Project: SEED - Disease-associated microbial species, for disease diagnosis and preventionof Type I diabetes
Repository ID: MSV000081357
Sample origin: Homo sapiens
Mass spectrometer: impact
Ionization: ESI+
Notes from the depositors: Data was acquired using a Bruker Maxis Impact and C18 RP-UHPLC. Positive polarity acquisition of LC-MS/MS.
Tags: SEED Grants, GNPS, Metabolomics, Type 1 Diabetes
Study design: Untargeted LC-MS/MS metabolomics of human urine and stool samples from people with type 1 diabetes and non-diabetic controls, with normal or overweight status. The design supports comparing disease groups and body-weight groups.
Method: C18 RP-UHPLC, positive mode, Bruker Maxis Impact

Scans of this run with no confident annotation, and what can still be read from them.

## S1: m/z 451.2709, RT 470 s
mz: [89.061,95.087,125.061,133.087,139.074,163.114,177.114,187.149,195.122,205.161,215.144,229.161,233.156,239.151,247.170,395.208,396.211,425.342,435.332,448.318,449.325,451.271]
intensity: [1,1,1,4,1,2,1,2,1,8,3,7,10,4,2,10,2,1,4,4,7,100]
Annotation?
Neutral losses: C4H8 to 395.208. Small ions: 95.087 C7H11+, 89.061 C4H9O2+. Tentative formulas, best first: C25H39O7+ (75% of fragment height). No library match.

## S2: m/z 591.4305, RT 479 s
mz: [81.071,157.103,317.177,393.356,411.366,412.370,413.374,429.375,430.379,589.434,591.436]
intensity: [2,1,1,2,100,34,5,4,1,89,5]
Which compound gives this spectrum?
Tentative composition C35H59O7+. This scan alone may not settle the call. Confidence 0.65.
Candidates for C35H58O7 [M+H]+, with the chance of each: CCC(CCC(C)C1CCC2C3C(=O)C=C4CC(OC5OC(CO)C(O)C(O)C5O)CCC4(C)C3CCC12C)C(C)C, p=0.18; other, p=0.82
Peaks: m/z 411.366 C29H47O+; m/z 429.375 C29H49O2+

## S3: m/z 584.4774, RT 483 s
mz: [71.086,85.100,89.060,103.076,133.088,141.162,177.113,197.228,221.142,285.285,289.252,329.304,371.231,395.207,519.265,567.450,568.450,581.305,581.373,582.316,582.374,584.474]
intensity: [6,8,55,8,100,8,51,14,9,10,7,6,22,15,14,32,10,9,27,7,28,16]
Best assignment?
Ion C30H66NO9+, likely [M+NH4]+ of C30H62O9; structure open. This scan alone may not settle the call. Confidence 0.76.
Candidates for C30H62O9 [M+NH4]+, with the chance of each: CCCCCCCCCCCCCCOCCOCCOCCOCCOCCOCCOCCOCCO, p=0.48; other, p=0.52
Peaks: m/z 71.086 C5H11+; m/z 85.100 C6H13+; m/z 89.060 C4H9O2+; m/z 103.076 C5H11O2+; m/z 133.088 C6H13O3+; m/z 141.162 C10H21+; m/z 177.113 C8H17O4+; m/z 197.228 C14H29+; m/z 289.252 C20H33O+; m/z 371.231 C16H35O9+; m/z 567.450 C30H63O9+ (loss of NH3); m/z 584.474 C30H66NO9+ precursor

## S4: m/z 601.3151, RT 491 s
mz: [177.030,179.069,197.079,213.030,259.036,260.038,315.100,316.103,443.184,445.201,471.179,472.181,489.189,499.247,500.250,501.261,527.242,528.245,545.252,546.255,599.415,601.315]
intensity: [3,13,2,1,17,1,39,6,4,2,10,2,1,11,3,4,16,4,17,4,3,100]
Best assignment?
Ion C28H51NaO10P+, likely [M+Na]+ of C28H51O10P; structure open. This scan alone may not settle the call. Confidence 0.77.
Peaks: m/z 443.184 C19H33NaO8P+; m/z 471.179 C20H33NaO9P+; m/z 527.242 C24H41NaO9P+ (loss of C4H10O); m/z 545.252 C24H43NaO10P+ (loss of C4H8); m/z 601.315 C28H51NaO10P+ precursor

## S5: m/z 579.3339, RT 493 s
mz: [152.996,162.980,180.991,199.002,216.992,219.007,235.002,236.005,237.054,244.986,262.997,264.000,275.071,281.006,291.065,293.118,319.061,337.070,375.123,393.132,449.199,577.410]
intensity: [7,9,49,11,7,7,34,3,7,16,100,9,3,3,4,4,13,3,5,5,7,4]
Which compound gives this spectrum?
Tentative composition C28H52O10P+. This ion alone may not settle the call.

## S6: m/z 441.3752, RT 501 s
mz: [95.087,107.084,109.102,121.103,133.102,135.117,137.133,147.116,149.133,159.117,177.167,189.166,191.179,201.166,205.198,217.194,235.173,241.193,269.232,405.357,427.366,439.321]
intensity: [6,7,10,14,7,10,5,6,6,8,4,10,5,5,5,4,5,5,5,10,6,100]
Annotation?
Tentative composition C30H49O2+.

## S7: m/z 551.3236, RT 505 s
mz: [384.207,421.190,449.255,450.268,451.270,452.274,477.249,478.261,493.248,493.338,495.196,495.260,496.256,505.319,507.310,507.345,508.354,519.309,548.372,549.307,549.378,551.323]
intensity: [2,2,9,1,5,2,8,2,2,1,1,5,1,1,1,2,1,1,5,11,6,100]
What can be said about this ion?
Neutral losses: C4H8 to 495.260. Tentative formulas, best first: C31H43N4O5+ (74% of fragment height). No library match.

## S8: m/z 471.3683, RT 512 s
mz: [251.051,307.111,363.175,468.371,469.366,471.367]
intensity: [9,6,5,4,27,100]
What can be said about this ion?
Tentative composition C27H51O6+.
